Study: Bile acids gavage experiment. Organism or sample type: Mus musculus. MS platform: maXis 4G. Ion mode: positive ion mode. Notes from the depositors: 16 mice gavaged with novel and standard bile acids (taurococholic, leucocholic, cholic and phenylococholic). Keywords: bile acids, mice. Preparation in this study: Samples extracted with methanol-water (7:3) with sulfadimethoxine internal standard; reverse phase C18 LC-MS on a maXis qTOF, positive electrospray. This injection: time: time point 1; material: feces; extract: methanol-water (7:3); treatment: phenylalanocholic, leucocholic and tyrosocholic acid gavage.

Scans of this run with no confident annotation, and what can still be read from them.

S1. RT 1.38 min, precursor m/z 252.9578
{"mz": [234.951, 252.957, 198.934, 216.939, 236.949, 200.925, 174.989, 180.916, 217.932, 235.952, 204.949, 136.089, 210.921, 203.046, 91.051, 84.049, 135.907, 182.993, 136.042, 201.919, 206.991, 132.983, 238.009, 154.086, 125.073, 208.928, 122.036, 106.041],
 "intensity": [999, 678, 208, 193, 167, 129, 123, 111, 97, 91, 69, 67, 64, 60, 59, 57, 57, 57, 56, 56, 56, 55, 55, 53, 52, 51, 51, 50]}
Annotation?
Reads as inorganic or metal-containing ion. This scan alone may not settle the call.

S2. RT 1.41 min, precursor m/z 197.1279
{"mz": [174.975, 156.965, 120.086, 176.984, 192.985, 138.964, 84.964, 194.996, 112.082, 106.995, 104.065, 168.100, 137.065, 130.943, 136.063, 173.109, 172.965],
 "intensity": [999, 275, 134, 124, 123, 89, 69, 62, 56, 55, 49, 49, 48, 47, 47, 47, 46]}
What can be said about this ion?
Ion formula probably C10H17N2O2+. This spectrum alone may not be enough to confirm it. Much of the strong signal is not assigned to this ion.

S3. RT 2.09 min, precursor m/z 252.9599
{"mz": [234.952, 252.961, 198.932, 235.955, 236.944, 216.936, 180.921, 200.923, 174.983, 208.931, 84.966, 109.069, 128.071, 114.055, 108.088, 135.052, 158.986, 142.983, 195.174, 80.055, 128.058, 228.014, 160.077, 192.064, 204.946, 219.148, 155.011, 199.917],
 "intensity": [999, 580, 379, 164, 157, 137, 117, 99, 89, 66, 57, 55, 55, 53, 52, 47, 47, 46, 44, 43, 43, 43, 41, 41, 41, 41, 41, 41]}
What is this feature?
Reads as inorganic or metal-containing ion. This scan alone may not settle the call.
